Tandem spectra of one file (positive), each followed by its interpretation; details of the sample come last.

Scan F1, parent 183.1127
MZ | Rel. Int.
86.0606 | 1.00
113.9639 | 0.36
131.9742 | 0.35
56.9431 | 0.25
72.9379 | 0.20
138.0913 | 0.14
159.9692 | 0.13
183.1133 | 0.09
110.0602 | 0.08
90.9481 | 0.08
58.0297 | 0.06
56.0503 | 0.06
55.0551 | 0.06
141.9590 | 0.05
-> Tentative composition C9H15N2O2+. Retention time: 69 s.

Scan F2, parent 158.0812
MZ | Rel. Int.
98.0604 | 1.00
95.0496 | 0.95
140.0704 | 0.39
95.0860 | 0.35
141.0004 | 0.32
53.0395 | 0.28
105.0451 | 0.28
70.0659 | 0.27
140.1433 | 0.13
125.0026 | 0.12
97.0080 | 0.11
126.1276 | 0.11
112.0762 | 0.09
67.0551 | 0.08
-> Likely formula C7H11NO3 ([M+H]+, ion C7H12NO3+). Retention time: 73 s.
Peaks: m/z 140.0704 C7H10NO2+ (H2O lost); m/z 112.0762 C6H10NO+ (CH2O2 lost); m/z 98.0604 C5H8NO+ (C2H4O2 lost); m/z 95.0496 C6H7O+ (CH5NO2 lost); m/z 70.0659 C4H8N+ (C3H4O3 lost); m/z 67.0551 C5H7+ (C2H5NO3 lost); m/z 53.0395 C4H5+

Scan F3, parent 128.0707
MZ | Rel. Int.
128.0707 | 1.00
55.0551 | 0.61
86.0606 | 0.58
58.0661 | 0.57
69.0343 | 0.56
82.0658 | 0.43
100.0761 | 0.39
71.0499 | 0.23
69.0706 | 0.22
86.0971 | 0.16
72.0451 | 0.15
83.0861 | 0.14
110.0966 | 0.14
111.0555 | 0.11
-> Likely formula C6H9NO2 ([M+H]+, ion C6H10NO2+). Retention time: 74 s.
Peaks: m/z 128.0707 precursor; m/z 100.0761 C5H10NO+ (CO lost); m/z 86.0606 C4H8NO+ (C2H2O lost); m/z 82.0658 C5H8N+ (CH2O2 lost); m/z 72.0451 C3H6NO+ (C3H4O lost); m/z 71.0499 C4H7O+ (C2H3NO lost); m/z 69.0706 C5H9+ (CHNO2 lost); m/z 69.0343 C4H5O+ (C2H5NO lost); m/z 58.0661 C3H8N+ (C3H2O2 lost); m/z 55.0551 C4H7+ (C2H3NO2 lost)

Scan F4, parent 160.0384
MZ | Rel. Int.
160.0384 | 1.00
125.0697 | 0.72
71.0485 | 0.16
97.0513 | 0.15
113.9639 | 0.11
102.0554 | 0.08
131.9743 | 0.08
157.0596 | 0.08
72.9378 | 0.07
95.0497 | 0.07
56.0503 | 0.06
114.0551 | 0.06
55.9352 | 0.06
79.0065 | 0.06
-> Fragments with one fitting formula: 97.0513 C3H5N4+, 95.0497 C6H7O+. No confident formula. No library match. Retention time: 67 s.

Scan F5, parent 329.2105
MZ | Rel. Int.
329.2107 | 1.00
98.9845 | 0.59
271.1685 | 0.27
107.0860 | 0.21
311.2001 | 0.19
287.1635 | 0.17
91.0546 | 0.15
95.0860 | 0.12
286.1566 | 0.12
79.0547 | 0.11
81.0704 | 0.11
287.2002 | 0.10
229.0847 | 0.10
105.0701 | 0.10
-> Likely formula C21H28O3 ([M+H]+, ion C21H29O3+). Class: Benzopyrans. Retention time: 75 s.
Structure candidates for C21H28O3 [M+H]+, most likely first: CCCCCc1cc(O)c2c(c1)OC(C)(C)C1=C2CC(C)CC1=O 0.11; CCCCCc1cc(O)c2c(c1)OC(C)(C)C1=C2C(=O)C(C)CC1 0.05; other 0.84
Peaks: m/z 329.2107 precursor; m/z 287.2002 C19H27O2+ (C2H2O lost); m/z 286.1566 C18H22O3+•; m/z 107.0860 C8H11+; m/z 105.0701 C8H9+; m/z 95.0860 C7H11+; m/z 91.0546 C7H7+; m/z 81.0704 C6H9+; m/z 79.0547 C6H7+

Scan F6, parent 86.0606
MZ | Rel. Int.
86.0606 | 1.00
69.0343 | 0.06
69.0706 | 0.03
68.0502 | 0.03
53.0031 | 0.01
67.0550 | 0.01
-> Mass differences fit NH3 to 69.0343, H2O to 68.0502. No confident formula. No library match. Retention time: 72 s.

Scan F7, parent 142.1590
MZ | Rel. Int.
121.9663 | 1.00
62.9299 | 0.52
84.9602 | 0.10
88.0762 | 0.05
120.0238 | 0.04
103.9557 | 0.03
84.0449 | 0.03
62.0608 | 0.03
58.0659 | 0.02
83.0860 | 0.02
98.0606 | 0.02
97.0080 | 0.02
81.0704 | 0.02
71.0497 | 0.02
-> Composition C9H20N+; not identified further. This scan alone may not settle the call. Much of the strong signal is not assigned to this ion. Retention time: 75 s.

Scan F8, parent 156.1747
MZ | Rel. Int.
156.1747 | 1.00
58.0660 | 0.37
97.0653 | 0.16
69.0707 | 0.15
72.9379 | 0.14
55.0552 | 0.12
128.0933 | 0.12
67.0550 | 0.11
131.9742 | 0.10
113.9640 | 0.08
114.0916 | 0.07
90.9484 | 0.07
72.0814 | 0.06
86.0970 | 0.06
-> Tentative composition C10H22N+. The call may need more than this one scan. Retention time: 72 s.
Peaks: m/z 156.1747 precursor; m/z 86.0970 C5H12N+ (C5H10 lost); m/z 72.0814 C4H10N+ (C6H12 lost); m/z 69.0707 C5H9+ (C5H13N lost); m/z 67.0550 C5H7+ (C5H15N lost); m/z 58.0660 C3H8N+ (C7H14 lost); m/z 55.0552 C4H7+

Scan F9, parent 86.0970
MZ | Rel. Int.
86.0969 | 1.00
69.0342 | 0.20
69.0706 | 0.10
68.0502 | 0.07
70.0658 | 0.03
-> Tentative composition C5H12N+. Retention time: 72 s.

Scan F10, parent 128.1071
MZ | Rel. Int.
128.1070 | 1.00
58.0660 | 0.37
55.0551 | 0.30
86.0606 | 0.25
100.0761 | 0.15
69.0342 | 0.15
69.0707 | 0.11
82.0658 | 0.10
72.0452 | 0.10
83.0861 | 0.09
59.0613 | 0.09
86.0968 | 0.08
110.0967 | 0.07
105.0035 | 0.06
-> Likely formula C7H13NO ([M+H]+, ion C7H14NO+). Retention time: 80 s.
Peaks: m/z 128.1070 precursor; m/z 110.0967 C7H12N+ (H2O lost); m/z 100.0761 C5H10NO+ (C2H4 lost); m/z 86.0968 C5H12N+ (C2H2O lost); m/z 86.0606 C4H8NO+ (C3H6 lost); m/z 83.0861 C6H11+ (CH3NO lost); m/z 82.0658 C5H8N+ (C2H6O lost); m/z 72.0452 C3H6NO+ (C4H8 lost); m/z 69.0707 C5H9+ (C2H5NO lost); m/z 69.0342 C4H5O+ (C3H9N lost); m/z 58.0660 C3H8N+ (C4H6O lost); m/z 55.0551 C4H7+ (C3H7NO lost)

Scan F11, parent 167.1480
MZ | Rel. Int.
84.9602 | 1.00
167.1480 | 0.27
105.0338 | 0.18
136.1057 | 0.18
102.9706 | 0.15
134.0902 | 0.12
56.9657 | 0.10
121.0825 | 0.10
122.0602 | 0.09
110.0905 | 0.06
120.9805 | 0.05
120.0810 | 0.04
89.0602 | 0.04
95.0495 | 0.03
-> Mass differences fit CH5N to 136.1057. No confident formula. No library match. Retention time: 66 s.

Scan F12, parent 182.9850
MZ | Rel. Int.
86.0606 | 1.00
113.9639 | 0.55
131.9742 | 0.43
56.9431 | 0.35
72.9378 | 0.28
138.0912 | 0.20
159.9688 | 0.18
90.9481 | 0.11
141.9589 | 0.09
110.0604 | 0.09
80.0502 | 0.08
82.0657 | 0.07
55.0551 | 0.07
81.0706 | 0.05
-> Probably not a sample metabolite as such: iron adduct ion, FeC5H7N2O2+. Retention time: 68 s.

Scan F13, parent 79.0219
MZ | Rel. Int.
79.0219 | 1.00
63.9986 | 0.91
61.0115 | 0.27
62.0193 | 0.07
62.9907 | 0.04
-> Tentative composition C2H7OS+. Retention time: 73 s.
Structure candidates for C2H6OS [M+H]+, most likely first: Dimethyl sulfoxide, C[S+](C)[O-] 0.31; 2-Mercaptoethanol, OCCS 0.04; other 0.65
Peaks: m/z 79.0219 precursor; m/z 62.9907 CH3OS+ (CH4 lost); m/z 61.0115 C2H5S+ (H2O lost)

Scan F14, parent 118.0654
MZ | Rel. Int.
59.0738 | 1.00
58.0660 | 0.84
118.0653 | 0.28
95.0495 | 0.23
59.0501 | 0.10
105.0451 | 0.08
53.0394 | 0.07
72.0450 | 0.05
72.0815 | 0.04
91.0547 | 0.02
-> Composition C8H8N+; not identified further. Retention time: 75 s.

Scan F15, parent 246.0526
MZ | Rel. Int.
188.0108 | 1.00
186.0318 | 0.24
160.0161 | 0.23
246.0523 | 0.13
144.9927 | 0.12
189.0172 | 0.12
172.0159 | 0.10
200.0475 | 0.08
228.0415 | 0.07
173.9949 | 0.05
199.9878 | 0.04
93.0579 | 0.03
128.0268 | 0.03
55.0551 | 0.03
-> Tentative composition C10H13ClNO4+. Retention time: 70 s.
Peaks: m/z 246.0523 precursor; m/z 200.0475 C9H11ClNO2+ (CH2O2 lost); m/z 188.0108 C7H7ClNO3+ (C3H6O lost); m/z 186.0318 C8H9ClNO2+ (C2H4O2 lost); m/z 173.9949 C6H5ClNO3+ (C4H8O lost); m/z 172.0159 C7H7ClNO2+ (C3H6O2 lost); m/z 160.0161 C6H7ClNO2+ (C4H6O2 lost); m/z 144.9927 C5H4ClNO2+•

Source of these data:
Source given for the study: Water
Study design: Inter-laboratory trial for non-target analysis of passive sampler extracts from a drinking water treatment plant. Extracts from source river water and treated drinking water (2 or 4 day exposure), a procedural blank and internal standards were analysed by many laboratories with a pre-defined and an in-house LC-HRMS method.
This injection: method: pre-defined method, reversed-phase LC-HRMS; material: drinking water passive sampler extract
